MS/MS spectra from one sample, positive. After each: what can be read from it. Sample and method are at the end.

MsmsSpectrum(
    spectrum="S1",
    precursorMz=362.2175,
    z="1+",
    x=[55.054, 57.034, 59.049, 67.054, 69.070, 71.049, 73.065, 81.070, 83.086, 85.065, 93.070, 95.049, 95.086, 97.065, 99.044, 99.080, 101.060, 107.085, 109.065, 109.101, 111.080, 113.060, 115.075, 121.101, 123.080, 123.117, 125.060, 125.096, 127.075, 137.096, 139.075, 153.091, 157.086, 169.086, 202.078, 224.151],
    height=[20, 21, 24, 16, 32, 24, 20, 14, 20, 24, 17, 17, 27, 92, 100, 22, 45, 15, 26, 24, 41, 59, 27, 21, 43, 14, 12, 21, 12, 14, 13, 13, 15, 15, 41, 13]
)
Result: Likely formula C17H28O7 ([M+NH4]+, ion C17H32NO7+). Observed at 9.4 min.
Assigned peaks: 55.054: C4H7+; 57.034: C3H5O+; 59.049: C3H7O+; 67.054: C5H7+; 69.070: C5H9+; 71.049: C4H7O+; 73.065: C4H9O+; 81.070: C6H9+; 83.086: C6H11+; 85.065: C5H9O+; 93.070: C7H9+; 95.049: C6H7O+; 95.086: C7H11+; 97.065: C6H9O+; 99.044: C5H7O2+; 99.080: C6H11O+; 101.060: C5H9O2+; 107.085: C8H11+; 109.065: C7H9O+; 109.101: C8H13+; 111.080: C7H11O+; 113.060: C6H9O2+; 115.075: C6H11O2+; 125.060: C7H9O2+; 127.075: C7H11O2+; 139.075: C8H11O2+; 153.091: C9H13O2+; 157.086: C8H13O3+; 169.086: C9H13O3+

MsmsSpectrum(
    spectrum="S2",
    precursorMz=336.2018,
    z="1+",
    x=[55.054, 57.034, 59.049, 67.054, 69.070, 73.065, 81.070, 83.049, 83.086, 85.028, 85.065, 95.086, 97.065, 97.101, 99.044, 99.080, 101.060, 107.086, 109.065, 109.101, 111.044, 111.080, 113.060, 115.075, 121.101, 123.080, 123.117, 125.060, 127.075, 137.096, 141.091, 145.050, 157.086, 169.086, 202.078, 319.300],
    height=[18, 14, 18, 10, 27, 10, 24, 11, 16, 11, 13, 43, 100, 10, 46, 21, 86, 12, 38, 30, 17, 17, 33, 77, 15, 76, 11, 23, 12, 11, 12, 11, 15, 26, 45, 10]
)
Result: Likely formula C15H26O7 ([M+NH4]+, ion C15H30NO7+). Observed at 9.5 min.
Assigned peaks: 55.054: C4H7+; 57.034: C3H5O+; 59.049: C3H7O+; 67.054: C5H7+; 69.070: C5H9+; 73.065: C4H9O+; 81.070: C6H9+; 83.049: C5H7O+; 83.086: C6H11+; 85.028: C4H5O2+; 85.065: C5H9O+; 95.086: C7H11+; 97.065: C6H9O+; 97.101: C7H13+; 99.044: C5H7O2+; 99.080: C6H11O+; 101.060: C5H9O2+; 107.086: C8H11+; 109.065: C7H9O+; 109.101: C8H13+; 111.044: C6H7O2+; 111.080: C7H11O+; 113.060: C6H9O2+; 115.075: C6H11O2+; 125.060: C7H9O2+; 127.075: C7H11O2+; 141.091: C8H13O2+; 145.050: C6H9O4+; 157.086: C8H13O3+; 169.086: C9H13O3+

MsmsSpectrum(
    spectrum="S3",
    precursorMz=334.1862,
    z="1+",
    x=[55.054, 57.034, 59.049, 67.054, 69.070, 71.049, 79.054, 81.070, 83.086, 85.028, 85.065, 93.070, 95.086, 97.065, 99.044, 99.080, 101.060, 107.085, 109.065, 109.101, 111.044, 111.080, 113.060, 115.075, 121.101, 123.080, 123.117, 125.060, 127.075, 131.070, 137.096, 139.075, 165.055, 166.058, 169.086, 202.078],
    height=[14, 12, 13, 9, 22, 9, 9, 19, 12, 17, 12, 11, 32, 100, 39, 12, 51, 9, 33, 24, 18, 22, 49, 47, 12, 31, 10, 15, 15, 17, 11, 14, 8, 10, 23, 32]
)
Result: Likely formula C15H24O7 ([M+NH4]+, ion C15H28NO7+). Observed at 9.4 min.
Assigned peaks: 55.054: C4H7+; 57.034: C3H5O+; 59.049: C3H7O+; 67.054: C5H7+; 69.070: C5H9+; 71.049: C4H7O+; 79.054: C6H7+; 81.070: C6H9+; 83.086: C6H11+; 85.028: C4H5O2+; 85.065: C5H9O+; 93.070: C7H9+; 95.086: C7H11+; 97.065: C6H9O+; 99.044: C5H7O2+; 99.080: C6H11O+; 101.060: C5H9O2+; 107.085: C8H11+; 109.065: C7H9O+; 109.101: C8H13+; 111.044: C6H7O2+; 111.080: C7H11O+; 113.060: C6H9O2+; 115.075: C6H11O2+; 125.060: C7H9O2+; 127.075: C7H11O2+; 131.070: C6H11O3+; 139.075: C8H11O2+; 165.055: C9H9O3+; 169.086: C9H13O3+

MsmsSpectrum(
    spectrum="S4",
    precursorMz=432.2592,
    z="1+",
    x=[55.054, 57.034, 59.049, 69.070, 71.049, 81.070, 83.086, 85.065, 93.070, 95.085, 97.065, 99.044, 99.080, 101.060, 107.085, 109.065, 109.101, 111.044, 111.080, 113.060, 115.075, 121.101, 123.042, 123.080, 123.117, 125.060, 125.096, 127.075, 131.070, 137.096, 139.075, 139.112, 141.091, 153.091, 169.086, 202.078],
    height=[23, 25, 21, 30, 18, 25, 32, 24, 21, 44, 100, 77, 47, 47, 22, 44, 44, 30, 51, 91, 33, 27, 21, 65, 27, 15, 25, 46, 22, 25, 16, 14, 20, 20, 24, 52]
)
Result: Likely formula C21H34O8 ([M+NH4]+, ion C21H38NO8+). Observed at 9.3 min.
Assigned peaks: 55.054: C4H7+; 57.034: C3H5O+; 59.049: C3H7O+; 69.070: C5H9+; 71.049: C4H7O+; 81.070: C6H9+; 83.086: C6H11+; 85.065: C5H9O+; 93.070: C7H9+; 95.085: C7H11+; 97.065: C6H9O+; 99.044: C5H7O2+; 99.080: C6H11O+; 101.060: C5H9O2+; 107.085: C8H11+; 109.065: C7H9O+; 109.101: C8H13+; 111.044: C6H7O2+; 111.080: C7H11O+; 113.060: C6H9O2+; 115.075: C6H11O2+; 125.060: C7H9O2+; 127.075: C7H11O2+; 131.070: C6H11O3+; 139.075: C8H11O2+; 139.112: C9H15O+; 141.091: C8H13O2+; 153.091: C9H13O2+; 169.086: C9H13O3+

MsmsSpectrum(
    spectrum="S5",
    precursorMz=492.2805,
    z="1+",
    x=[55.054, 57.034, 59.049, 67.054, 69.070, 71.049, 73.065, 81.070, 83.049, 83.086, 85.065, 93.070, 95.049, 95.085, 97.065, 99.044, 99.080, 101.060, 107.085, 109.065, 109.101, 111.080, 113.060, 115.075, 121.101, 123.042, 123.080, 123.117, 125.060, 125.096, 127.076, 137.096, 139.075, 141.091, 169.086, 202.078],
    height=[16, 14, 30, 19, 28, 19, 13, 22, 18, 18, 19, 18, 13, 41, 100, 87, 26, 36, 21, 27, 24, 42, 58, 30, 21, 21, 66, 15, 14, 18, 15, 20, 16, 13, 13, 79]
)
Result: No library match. No confident formula. Low-mass fragments fit 169.086 C9H13O3+, 141.091 C8H13O2+, 139.075 C8H11O2+, 127.076 C7H11O2+, 125.060 C7H9O2+, 115.075 C6H11O2+, 113.060 C6H9O2+, 111.080 C7H11O+, 109.101 C8H13+, 109.065 C7H9O+, 107.085 C8H11+, 101.060 C5H9O2+, 99.080 C6H11O+, 99.044 C5H7O2+, 97.065 C6H9O+, 95.085 C7H11+, 95.049 C6H7O+, 93.070 C7H9+, 85.065 C5H9O+, 83.086 C6H11+, 83.049 C5H7O+, 81.070 C6H9+, 73.065 C4H9O+, 71.049 C4H7O+, 69.070 C5H9+, 67.054 C5H7+, 59.049 C3H7O+, 57.034 C3H5O+, 55.054 C4H7+. Observed at 9.4 min.

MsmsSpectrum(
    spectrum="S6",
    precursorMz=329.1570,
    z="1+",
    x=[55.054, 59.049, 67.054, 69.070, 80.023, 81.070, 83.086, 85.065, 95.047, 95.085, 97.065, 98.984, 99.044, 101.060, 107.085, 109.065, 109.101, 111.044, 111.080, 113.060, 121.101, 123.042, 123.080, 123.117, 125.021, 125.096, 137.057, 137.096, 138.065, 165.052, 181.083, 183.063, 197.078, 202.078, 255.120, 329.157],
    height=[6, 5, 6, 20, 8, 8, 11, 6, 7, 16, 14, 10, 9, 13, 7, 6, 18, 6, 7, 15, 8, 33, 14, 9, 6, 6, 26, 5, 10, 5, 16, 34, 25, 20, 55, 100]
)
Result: Likely formula C14H26O7 ([M+Na]+, ion C14H26NaO7+). Observed at 9.3 min.
Assigned peaks: 55.054: C4H7+; 59.049: C3H7O+; 67.054: C5H7+; 69.070: C5H9+; 81.070: C6H9+; 83.086: C6H11+; 85.065: C5H9O+; 95.047: C4H8NaO+; 95.085: C7H11+; 97.065: C6H9O+; 99.044: C5H7O2+; 101.060: C5H9O2+; 107.085: C8H11+; 109.065: C7H9O+; 109.101: C8H13+; 111.044: C6H7O2+; 111.080: C7H11O+; 113.060: C6H9O2+; 123.042: C5H8NaO2+; 125.021: C4H6NaO3+; 137.057: C6H10NaO2+; 165.052: C7H10NaO3+; 181.083: C8H14NaO3+; 183.063: C7H12NaO4+; 197.078: C8H14NaO4+; 255.120: C11H20NaO5+; 329.157: C14H26NaO7+ (precursor)

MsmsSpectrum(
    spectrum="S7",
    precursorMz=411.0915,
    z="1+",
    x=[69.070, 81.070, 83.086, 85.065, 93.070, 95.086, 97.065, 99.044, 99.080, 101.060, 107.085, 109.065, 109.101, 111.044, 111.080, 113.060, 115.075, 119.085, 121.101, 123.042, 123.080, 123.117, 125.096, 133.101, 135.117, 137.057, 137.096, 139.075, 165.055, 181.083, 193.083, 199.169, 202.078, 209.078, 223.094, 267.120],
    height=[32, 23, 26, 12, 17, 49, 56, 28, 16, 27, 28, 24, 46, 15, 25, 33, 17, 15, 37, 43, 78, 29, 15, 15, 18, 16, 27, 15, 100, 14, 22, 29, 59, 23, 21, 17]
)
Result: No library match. Formula candidates: C18H19O11+ (90% of fragment height). Low-mass fragments fit 139.075 C8H11O2+, 135.117 C10H15+, 133.101 C10H13+, 119.085 C9H11+, 115.075 C6H11O2+, 113.060 C6H9O2+, 111.080 C7H11O+, 111.044 C6H7O2+, 109.101 C8H13+, 109.065 C7H9O+, 107.085 C8H11+, 101.060 C5H9O2+, 99.080 C6H11O+, 99.044 C5H7O2+, 97.065 C6H9O+, 95.086 C7H11+, 93.070 C7H9+, 85.065 C5H9O+, 83.086 C6H11+, 81.070 C6H9+, 69.070 C5H9+. Observed at 9.5 min.

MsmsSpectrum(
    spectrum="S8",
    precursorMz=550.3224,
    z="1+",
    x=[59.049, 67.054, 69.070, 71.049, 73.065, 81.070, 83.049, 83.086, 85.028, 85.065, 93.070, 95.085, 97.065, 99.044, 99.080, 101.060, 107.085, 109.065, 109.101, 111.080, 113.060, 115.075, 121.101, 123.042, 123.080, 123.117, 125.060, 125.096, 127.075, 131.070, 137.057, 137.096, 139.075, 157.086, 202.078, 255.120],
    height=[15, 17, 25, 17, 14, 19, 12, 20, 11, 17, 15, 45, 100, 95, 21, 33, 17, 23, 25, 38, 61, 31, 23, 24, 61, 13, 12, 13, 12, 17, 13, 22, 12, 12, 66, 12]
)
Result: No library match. No confident formula. Low-mass fragments fit 157.086 C8H13O3+, 139.075 C8H11O2+, 131.070 C6H11O3+, 127.075 C7H11O2+, 125.060 C7H9O2+, 115.075 C6H11O2+, 113.060 C6H9O2+, 111.080 C7H11O+, 109.101 C8H13+, 109.065 C7H9O+, 107.085 C8H11+, 101.060 C5H9O2+, 99.080 C6H11O+, 99.044 C5H7O2+, 97.065 C6H9O+, 95.085 C7H11+, 93.070 C7H9+, 85.065 C5H9O+, 85.028 C4H5O2+, 83.086 C6H11+, 83.049 C5H7O+, 81.070 C6H9+, 73.065 C4H9O+, 71.049 C4H7O+, 69.070 C5H9+, 67.054 C5H7+, 59.049 C3H7O+. Observed at 9.3 min.

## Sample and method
Mass spectrometer: Orbitrap Exploris 120
Run details: method: positive mode, MS2, Orbitrap Exploris 120; run type: blank
Title: DOM Interlab LCMS Study - Lab 19
